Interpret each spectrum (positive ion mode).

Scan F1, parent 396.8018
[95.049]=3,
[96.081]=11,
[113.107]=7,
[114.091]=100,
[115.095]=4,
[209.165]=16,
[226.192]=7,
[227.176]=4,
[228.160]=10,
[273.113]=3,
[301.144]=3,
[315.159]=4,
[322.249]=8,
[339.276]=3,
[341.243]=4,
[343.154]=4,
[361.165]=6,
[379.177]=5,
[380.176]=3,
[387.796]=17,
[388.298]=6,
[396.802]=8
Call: Low-mass fragments fit 114.091 C6H12NO+, 113.107 C6H13N2+, 96.081 C6H10N+. No formula scored well. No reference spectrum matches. Elutes at 5.4 min.

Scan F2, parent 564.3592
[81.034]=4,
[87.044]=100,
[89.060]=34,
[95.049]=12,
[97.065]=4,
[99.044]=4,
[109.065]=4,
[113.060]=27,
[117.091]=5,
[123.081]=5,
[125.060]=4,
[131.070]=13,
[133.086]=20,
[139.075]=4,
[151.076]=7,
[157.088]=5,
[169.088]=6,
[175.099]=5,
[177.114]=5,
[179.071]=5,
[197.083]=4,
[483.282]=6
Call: Likely dodecaethylene glycol, OCCOCCOCCOCCOCCOCCOCCOCCOCCOCCOCCOCCO (C24H50O13, [M+NH4]+). Likely class: Organooxygen compounds. Elutes at 5.1 min.
Chance of each structure for C24H50O13 [M+NH4]+: dodecaethylene glycol, OCCOCCOCCOCCOCCOCCOCCOCCOCCOCCOCCOCCO (0.83) | something else (0.17)
Assigned peaks: 81.034 = C5H5O+ | 87.044 = C4H7O2+ | 89.060 = C4H9O2+ | 95.049 = C6H7O+ | 97.065 = C6H9O+ | 109.065 = C7H9O+ | 113.060 = C6H9O2+ | 117.091 = C6H13O2+ | 123.081 = C8H11O+ | 131.070 = C6H11O3+ | 151.076 = C9H11O2+ | 179.071 = C10H11O3+

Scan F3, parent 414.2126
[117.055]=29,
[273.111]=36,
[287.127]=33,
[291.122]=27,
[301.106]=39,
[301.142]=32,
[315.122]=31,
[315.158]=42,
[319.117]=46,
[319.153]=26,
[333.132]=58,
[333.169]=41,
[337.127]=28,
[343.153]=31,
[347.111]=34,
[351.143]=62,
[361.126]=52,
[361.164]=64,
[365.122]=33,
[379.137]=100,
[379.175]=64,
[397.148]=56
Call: Composition C20H32NO8+; not identified further. Elutes at 5.4 min.

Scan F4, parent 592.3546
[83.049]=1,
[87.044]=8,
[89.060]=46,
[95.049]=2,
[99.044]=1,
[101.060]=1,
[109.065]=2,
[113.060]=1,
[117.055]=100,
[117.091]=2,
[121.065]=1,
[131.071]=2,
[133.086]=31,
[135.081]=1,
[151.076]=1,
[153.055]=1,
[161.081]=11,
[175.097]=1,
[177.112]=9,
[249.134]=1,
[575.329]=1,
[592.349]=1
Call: Likely COC(=O)COCCOCCOCCOCCOCCOCCOCCOCCOCCOCCOCCO (C25H50O14, [M+NH4]+). Likely class: Carboxylic acids and derivatives. Elutes at 5.1 min.
Chance of each structure for C25H50O14 [M+NH4]+: COC(=O)COCCOCCOCCOCCOCCOCCOCCOCCOCCOCCOCCO (0.73) | something else (0.27)
Assigned peaks: 87.044 = C4H7O2+ | 89.060 = C4H9O2+ | 117.055 = C5H9O3+ | 161.081 = C7H13O4+ | 177.112 = C8H17O4+ | 592.349 = precursor

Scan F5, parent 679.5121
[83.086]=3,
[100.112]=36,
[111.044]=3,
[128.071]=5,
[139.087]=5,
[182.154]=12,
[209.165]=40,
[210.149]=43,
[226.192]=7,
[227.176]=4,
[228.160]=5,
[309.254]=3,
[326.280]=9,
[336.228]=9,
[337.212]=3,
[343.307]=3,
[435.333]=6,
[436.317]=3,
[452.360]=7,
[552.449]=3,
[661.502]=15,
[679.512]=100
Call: Tentatively O=C1CCCCC(=O)NCCCCCCNC(=O)CCCCC(=O)NCCCCCCNC(=O)CCCCC(=O)NCCCCCCN1 or a related isomer (C36H66N6O6, [M+H]+). Elutes at 5.4 min.
Chance of each structure for C36H66N6O6 [M+H]+: O=C1CCCCC(=O)NCCCCCCNC(=O)CCCCC(=O)NCCCCCCNC(=O)CCCCC(=O)NCCCCCCN1 (0.35) | something else (0.65)
Assigned peaks: 83.086 = C6H11+ | 100.112 = C6H14N+ | 111.044 = C6H7O2+ | 128.071 = C6H10NO2+ | 139.087 = C7H11N2O+ | 182.154 = C11H20NO+ | 209.165 = C12H21N2O+ | 210.149 = C12H20NO2+ | 226.192 = C12H24N3O+ | 227.176 = C12H23N2O2+ | 228.160 = C12H22NO3+ | 309.254 = C18H33N2O2+ | 326.280 = C18H36N3O2+ | 336.228 = C18H30N3O3+ | 337.212 = C18H29N2O4+ | 343.307 = C18H39N4O2+ | 435.333 = C24H43N4O3+ | 436.317 = C24H42N3O4+ | 452.360 = C24H46N5O3+ | 552.449 = C30H58N5O4+ | 661.502 = C36H65N6O5+ (loss of H2O) | 679.512 = precursor

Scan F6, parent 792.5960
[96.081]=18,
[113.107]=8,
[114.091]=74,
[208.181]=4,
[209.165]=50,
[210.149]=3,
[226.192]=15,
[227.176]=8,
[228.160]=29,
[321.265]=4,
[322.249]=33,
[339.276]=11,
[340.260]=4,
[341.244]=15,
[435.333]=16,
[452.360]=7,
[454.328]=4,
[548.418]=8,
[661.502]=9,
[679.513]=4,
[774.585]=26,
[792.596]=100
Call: Losses from the precursor: H2O to 774.585. Low-mass fragments fit 114.091 C6H12NO+, 113.107 C6H13N2+, 96.081 C6H10N+. No formula scored well. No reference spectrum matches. Elutes at 5.4 min.

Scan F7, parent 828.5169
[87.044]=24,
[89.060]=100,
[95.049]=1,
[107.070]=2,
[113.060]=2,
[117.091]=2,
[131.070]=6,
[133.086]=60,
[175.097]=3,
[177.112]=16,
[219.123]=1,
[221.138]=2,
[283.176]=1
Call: Likely OCCOCCOCCOCCOCCOCCOCCOCCOCCOCCOCCOCCOCCOCCOCCOCCOCCOCCO (C36H74O19, [M+NH4]+). Likely class: Organooxygen compounds. Elutes at 5.2 min.
Chance of each structure for C36H74O19 [M+NH4]+: OCCOCCOCCOCCOCCOCCOCCOCCOCCOCCOCCOCCOCCOCCOCCOCCOCCOCCO (0.70) | something else (0.30)
Assigned peaks: 87.044 = C4H7O2+ | 89.060 = C4H9O2+ | 131.070 = C6H11O3+ | 177.112 = C8H17O4+

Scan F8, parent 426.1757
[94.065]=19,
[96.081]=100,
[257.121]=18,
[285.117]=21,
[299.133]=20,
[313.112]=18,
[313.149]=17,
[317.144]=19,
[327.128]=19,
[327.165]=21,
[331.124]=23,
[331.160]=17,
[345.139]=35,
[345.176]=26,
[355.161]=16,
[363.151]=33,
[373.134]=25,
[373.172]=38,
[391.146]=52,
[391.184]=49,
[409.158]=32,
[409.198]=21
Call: Composition C20H28NO9+; not identified further. Elutes at 5.2 min.

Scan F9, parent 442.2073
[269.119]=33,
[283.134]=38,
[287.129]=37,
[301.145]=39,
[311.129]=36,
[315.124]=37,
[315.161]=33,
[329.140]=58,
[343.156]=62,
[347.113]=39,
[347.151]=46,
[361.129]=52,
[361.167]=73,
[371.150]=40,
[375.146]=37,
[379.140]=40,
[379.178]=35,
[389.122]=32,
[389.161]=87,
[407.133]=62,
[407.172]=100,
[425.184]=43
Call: Likely formula C21H28O9 ([M+NH4]+, ion C21H32NO9+). Elutes at 5.3 min.
Assigned peaks: 283.134 = C18H19O3+ | 311.129 = C19H19O4+ | 315.124 = C18H19O5+ | 329.140 = C19H21O5+ | 343.156 = C20H23O5+ (loss of CH9NO4) | 347.113 = C18H19O7+ (loss of C3H13NO2) | 361.129 = C19H21O7+ (loss of C2H11NO2) | 371.150 = C21H23O6+ (loss of H9NO3) | 379.140 = C19H23O8+ (loss of C2H9NO) | 389.161 = C21H25O7+ (loss of 2 H2O + NH3)

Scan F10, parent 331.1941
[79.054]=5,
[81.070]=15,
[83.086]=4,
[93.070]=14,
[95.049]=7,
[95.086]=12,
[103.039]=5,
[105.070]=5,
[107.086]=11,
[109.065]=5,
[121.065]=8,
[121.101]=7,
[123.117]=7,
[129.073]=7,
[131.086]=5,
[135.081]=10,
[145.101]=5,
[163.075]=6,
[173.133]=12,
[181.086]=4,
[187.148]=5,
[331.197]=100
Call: Candidate ion formulas, none certain: C17H31O4S+ 0.50. The first would be C17H30O4S as [M+H]+. Under C17H31O4S+: main product ions: 187.148 C14H19+, 181.086 C10H13O3+, 173.133 C13H17+, 163.075 C10H11O2+, 135.081 C9H11O+, 131.086 C10H11+, 129.073 C7H13S+, 123.117 C9H15+, 121.101 C9H13+, 121.065 C8H9O+, 109.065 C7H9O+, 107.086 C8H11+, 105.070 C8H9+, 103.039 C4H7O3+, 95.086 C7H11+, 95.049 C6H7O+, 93.070 C7H9+, 83.086 C6H11+, 81.070 C6H9+, 79.054 C6H7+. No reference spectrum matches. Elutes at 5.1 min.

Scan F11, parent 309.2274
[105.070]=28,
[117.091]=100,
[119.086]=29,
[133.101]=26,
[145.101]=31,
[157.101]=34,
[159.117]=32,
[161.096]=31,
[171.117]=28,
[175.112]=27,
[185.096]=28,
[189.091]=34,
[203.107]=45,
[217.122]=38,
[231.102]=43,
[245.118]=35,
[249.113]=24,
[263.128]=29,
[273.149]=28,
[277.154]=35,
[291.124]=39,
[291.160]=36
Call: Likely formula C15H32O6 ([M+H]+, ion C15H33O6+). Much of the strong signal is not assigned to this ion. Elutes at 5.6 min.

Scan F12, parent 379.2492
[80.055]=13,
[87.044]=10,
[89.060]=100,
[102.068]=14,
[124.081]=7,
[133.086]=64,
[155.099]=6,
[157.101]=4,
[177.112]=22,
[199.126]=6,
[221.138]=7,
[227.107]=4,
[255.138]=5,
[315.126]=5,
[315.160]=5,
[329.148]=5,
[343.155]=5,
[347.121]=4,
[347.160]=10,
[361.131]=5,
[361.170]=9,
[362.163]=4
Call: Tentative composition C22H35O5+. Elutes at 5.0 min.
Assigned peaks: 87.044 = C4H7O2+ | 157.101 = C12H13+

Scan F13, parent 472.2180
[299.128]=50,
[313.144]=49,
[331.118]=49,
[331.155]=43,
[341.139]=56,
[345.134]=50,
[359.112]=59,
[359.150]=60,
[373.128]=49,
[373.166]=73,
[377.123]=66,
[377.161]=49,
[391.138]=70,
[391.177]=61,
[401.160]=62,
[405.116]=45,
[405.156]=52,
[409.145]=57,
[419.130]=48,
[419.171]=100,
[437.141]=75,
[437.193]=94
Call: Likely formula C22H30O10 ([M+NH4]+, ion C22H34NO10+). Elutes at 5.2 min.
Assigned peaks: 313.144 = C19H21O4+ | 331.155 = C19H23O5+ | 341.139 = C20H21O5+ | 345.134 = C19H21O6+ | 359.112 = C19H19O7+ | 359.150 = C20H23O6+ | 373.128 = C20H21O7+ (loss of C2H13NO3) | 373.166 = C21H25O6+ (loss of CH9NO4) | 377.123 = C19H21O8+ (loss of C3H13NO2) | 377.161 = C20H25O7+ (loss of C2H9NO3) | 391.138 = C20H23O8+ (loss of C2H11NO2) | 391.177 = C21H27O7+ (loss of CH7NO3) | 401.160 = C22H25O7+ (loss of H9NO3) | 405.156 = C21H25O8+ (loss of CH9NO2) | 419.171 = C22H27O8+ (loss of 2 H2O + NH3)

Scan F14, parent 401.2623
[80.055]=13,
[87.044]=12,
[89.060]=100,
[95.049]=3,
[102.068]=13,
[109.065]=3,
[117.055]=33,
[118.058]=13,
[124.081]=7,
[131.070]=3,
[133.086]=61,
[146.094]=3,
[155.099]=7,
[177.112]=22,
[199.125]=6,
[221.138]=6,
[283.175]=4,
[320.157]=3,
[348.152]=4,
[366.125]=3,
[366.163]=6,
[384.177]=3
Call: Low-mass fragments fit 117.055 C5H9O3+, 89.060 C4H9O2+, 87.044 C4H7O2+. Possible markers: 89.060 (polyethylene glycol unit). No formula scored well. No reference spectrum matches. Elutes at 5.1 min.

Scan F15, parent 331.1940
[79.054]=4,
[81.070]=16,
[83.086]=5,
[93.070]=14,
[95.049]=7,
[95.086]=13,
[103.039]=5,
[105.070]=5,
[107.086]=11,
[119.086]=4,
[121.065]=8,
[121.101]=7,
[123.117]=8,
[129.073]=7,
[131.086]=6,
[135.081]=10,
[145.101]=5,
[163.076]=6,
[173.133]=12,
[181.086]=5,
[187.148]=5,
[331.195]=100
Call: Candidate ion formulas, none certain: C17H31O4S+ 0.55. The first would be C17H30O4S as [M+H]+. Under C17H31O4S+: main product ions: 187.148 C14H19+, 181.086 C10H13O3+, 173.133 C13H17+, 163.076 C10H11O2+, 135.081 C9H11O+, 131.086 C10H11+, 129.073 C7H13S+, 123.117 C9H15+, 121.101 C9H13+, 121.065 C8H9O+, 119.086 C9H11+, 107.086 C8H11+, 105.070 C8H9+, 103.039 C4H7O3+, 95.086 C7H11+, 95.049 C6H7O+, 93.070 C7H9+, 83.086 C6H11+, 81.070 C6H9+, 79.054 C6H7+. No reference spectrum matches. Elutes at 5.5 min.

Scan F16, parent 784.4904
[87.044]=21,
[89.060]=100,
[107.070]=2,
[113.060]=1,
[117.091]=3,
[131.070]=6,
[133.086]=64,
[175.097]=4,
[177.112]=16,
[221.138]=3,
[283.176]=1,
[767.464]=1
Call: Likely HO-PEG17-OH, OCCOCCOCCOCCOCCOCCOCCOCCOCCOCCOCCOCCOCCOCCOCCOCCOCCO (C34H70O18, [M+NH4]+). Likely class: Organooxygen compounds. Elutes at 5.1 min.
Chance of each structure for C34H70O18 [M+NH4]+: HO-PEG17-OH, OCCOCCOCCOCCOCCOCCOCCOCCOCCOCCOCCOCCOCCOCCOCCOCCOCCO (0.87) | something else (0.13)
Assigned peaks: 87.044 = C4H7O2+ | 89.060 = C4H9O2+ | 131.070 = C6H11O3+ | 177.112 = C8H17O4+

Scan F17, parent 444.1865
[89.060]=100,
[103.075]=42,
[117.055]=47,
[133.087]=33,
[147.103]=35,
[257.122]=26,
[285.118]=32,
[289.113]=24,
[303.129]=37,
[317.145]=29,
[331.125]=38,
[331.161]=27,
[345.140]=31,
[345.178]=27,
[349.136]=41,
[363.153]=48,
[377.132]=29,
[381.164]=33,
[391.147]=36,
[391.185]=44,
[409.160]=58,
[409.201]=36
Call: Tentative composition C20H30NO10+. Elutes at 5.5 min.
Assigned peaks: 89.060 = C4H9O2+ | 103.075 = C5H11O2+ | 117.055 = C5H9O3+ | 285.118 = C10H21O9+ | 289.113 = C9H21O10+ | 303.129 = C10H23O10+ | 317.145 = C11H25O10+ | 345.178 = C16H27NO7+• | 349.136 = C14H23NO9+• | 363.153 = C15H25NO9+• | 377.132 = C15H23NO10+• | 391.147 = C16H25NO10+• | 391.185 = C17H29NO9+•

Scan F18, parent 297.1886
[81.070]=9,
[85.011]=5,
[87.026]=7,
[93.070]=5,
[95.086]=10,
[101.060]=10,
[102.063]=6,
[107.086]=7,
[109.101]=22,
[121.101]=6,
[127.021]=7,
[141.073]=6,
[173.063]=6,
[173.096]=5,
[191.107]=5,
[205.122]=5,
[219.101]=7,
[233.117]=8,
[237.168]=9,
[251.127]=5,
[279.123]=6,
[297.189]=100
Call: Losses from the precursor: C2H4O2 to 237.168. Low-mass fragments fit 121.101 C9H13+, 109.101 C8H13+, 107.086 C8H11+, 101.060 C5H9O2+, 95.086 C7H11+, 93.070 C7H9+, 81.070 C6H9+. Candidate ion formulas, none certain: C17H29O2S+ 0.36. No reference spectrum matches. Elutes at 5.4 min.

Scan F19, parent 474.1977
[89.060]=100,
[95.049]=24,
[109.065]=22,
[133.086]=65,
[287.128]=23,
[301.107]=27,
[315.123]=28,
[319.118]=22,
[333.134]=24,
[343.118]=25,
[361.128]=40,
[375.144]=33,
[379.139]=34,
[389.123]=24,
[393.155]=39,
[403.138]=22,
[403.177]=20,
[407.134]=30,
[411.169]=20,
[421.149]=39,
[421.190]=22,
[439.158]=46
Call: Likely formula C21H28O11 ([M+NH4]+, ion C21H32NO11+). Elutes at 5.2 min.
Assigned peaks: 89.060 = C4H9O2+ | 95.049 = C6H7O+ | 109.065 = C7H9O+ | 315.123 = C18H19O5+ | 333.134 = C18H21O6+ | 343.118 = C19H19O6+ | 361.128 = C19H21O7+ | 375.144 = C20H23O7+ (loss of CH9NO4) | 379.139 = C19H23O8+ (loss of C2H9NO3) | 389.123 = C20H21O8+ (loss of CH11NO3) | 393.155 = C20H25O8+ (loss of CH7NO3) | 407.134 = C20H23O9+ (loss of CH9NO2) | 421.149 = C21H25O9+ (loss of 2 H2O + NH3)

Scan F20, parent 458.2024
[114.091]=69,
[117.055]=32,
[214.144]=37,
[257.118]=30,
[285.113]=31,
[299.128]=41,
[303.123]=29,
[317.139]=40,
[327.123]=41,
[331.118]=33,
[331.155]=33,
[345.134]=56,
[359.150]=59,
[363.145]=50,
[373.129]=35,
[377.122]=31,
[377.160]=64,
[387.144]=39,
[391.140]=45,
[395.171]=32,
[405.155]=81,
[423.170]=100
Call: Composition C21H32NO10+; not identified further. Elutes at 5.1 min.
Assigned peaks: 117.055 = C5H9O3+ | 214.144 = C11H20NO3+ | 299.128 = C18H19O4+ | 317.139 = C18H21O5+ | 327.123 = C19H19O5+ | 331.118 = C18H19O6+ | 331.155 = C19H23O5+ | 345.134 = C19H21O6+ | 359.150 = C20H23O6+ (loss of CH9NO4) | 363.145 = C19H23O7+ (loss of C2H9NO3) | 373.129 = C20H21O7+ (loss of CH11NO3) | 377.160 = C20H25O7+ (loss of CH7NO3) | 387.144 = C21H23O7+ (loss of H9NO3) | 391.140 = C20H23O8+ (loss of CH9NO2) | 395.171 = C20H27O8+ (loss of CH5NO2) | 405.155 = C21H25O8+ (loss of 2 H2O + NH3)

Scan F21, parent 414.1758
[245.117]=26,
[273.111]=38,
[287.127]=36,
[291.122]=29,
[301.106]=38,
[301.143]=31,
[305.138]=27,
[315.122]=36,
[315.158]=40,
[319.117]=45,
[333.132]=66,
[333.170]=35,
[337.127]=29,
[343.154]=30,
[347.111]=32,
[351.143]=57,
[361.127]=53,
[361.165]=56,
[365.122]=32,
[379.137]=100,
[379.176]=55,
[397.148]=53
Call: Likely formula C19H24O9 ([M+NH4]+, ion C19H28NO9+). Elutes at 5.3 min.

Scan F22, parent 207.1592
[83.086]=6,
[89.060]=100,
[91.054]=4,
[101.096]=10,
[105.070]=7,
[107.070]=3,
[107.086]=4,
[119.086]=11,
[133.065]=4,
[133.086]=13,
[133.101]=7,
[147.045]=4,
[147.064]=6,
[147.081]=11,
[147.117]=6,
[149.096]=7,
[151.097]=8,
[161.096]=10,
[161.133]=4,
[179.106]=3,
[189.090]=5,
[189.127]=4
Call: Tentatively Triethylene glycol monobutyl ether, CCCCOCCOCCOCCO or a related isomer (C10H22O4, [M+H]+). Likely class: Organooxygen compounds. Elutes at 5.5 min.
Assigned peaks: 83.086 = C6H11+ | 89.060 = C4H9O2+ | 101.096 = C6H13O+ | 105.070 = C8H9+ | 107.086 = C8H11+ | 119.086 = C9H11+ (loss of CH12O4) | 151.097 = C6H15O4+ (loss of C4H8)

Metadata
Source given for the study: environmental samples
MS platform: Q Exactive
Study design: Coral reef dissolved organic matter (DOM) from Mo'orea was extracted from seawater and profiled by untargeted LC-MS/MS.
Method: Q Exactive LC-MS/MS, PPL extract
Material: seawater DOM (PPL extract)
Setting: coral reef, Mo'orea
Study: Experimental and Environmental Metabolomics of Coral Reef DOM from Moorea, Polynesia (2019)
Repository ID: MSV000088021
